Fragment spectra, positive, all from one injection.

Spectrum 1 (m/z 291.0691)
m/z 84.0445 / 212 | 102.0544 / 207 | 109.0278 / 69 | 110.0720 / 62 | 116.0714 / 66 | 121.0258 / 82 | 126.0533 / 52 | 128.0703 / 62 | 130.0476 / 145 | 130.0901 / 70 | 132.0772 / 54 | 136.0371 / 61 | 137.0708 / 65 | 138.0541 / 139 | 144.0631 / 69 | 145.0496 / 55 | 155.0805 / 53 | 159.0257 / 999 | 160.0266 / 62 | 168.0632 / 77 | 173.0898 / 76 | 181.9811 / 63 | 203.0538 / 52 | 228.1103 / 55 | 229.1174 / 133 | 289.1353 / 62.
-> [M+Na]+ of C10H12N4O5; best candidate, uncertain: Inosine, O=c1nc[nH]c2c1ncn2C1OC(CO)C(O)C1O. Another ion of the same compound would help confirm this. Estimated probability 0.58. Retention 0.3 min.
Assigned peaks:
m/z 84.0445 C4H6NO+
m/z 102.0544 C4H8NO2+
m/z 109.0278 C6H5O2+
m/z 116.0714 C5H10NO2+
m/z 121.0258 C5H6NaO2+
m/z 128.0703 C6H10NO2+
m/z 137.0708 C7H9N2O+
m/z 138.0541 C7H8NO2+
m/z 155.0805 C7H11N2O2+

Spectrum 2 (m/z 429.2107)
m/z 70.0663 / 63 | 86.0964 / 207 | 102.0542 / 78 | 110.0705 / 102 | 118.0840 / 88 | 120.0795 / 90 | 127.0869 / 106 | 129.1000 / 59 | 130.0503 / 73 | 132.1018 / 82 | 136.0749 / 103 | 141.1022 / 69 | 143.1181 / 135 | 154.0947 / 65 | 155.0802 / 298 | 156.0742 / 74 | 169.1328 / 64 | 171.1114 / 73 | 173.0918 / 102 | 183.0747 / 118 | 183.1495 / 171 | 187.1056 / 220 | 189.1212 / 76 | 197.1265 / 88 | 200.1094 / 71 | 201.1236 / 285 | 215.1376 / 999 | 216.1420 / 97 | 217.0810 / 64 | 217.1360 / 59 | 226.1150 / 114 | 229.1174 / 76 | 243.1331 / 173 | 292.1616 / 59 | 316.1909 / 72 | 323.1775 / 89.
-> Best ion formula, uncertain: C22H29N4O5+. This spectrum alone may not be enough to confirm it. Estimated probability 0.63. Retention 2.5 min.
Assigned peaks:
m/z 70.0663 C4H8N+
m/z 86.0964 C5H12N+
m/z 102.0542 C4H8NO2+
m/z 110.0705 C5H8N3+
m/z 120.0795 C8H10N+
m/z 127.0869 C6H11N2O+
m/z 129.1000 C6H13N2O+
m/z 130.0503 C5H8NO3+
m/z 132.1018 C6H14NO2+
m/z 136.0749 C8H10NO+
m/z 141.1022 C7H13N2O+
m/z 143.1181 C7H15N2O+
m/z 155.0802 C7H11N2O2+
m/z 156.0742 C6H10N3O2+
m/z 169.1328 C9H17N2O+
m/z 171.1114 C8H15N2O2+
m/z 173.0918 C7H13N2O3+
m/z 183.0747 C8H11N2O3+
m/z 183.1495 C10H19N2O+
m/z 187.1056 C8H15N2O3+
m/z 189.1212 C8H17N2O3+
m/z 197.1265 C10H17N2O2+
m/z 201.1236 C9H17N2O3+
m/z 215.1376 C10H19N2O3+
m/z 217.0810 C8H13N2O5+
m/z 226.1150 C10H16N3O3+
m/z 229.1174 C10H17N2O4+
m/z 243.1331 C11H19N2O4+
m/z 292.1616 C15H22N3O3+
m/z 316.1909 C19H26NO3+

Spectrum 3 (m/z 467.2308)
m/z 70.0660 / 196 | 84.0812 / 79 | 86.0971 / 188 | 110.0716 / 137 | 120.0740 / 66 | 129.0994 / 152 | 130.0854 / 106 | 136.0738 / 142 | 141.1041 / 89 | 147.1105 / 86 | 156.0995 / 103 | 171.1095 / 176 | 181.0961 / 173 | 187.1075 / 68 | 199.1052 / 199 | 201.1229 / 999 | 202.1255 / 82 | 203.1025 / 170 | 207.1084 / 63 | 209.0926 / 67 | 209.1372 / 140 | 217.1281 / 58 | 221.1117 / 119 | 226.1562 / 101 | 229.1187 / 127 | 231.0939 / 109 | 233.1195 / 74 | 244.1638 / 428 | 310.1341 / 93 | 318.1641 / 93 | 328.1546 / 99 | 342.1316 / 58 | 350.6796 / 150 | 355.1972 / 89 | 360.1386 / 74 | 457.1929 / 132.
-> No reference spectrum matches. Formula: undetermined. Fragments with one fitting formula: 147.1105 C6H15N2O2+, 86.0971 C5H12N+, 84.0812 C5H10N+, 70.0660 C4H8N+. Commonly read as 86.0971 (leucine or isoleucine immonium), 70.0660 (proline immonium), though other structures fit. Retention 2.5 min.

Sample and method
Sample origin: Mus musculus
Acquired on: impact
Preparation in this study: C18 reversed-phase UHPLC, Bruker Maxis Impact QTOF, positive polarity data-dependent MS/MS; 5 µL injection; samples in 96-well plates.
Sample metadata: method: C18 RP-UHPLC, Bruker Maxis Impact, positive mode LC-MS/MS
Tags: GNPS, Metabolomics, mus musculus
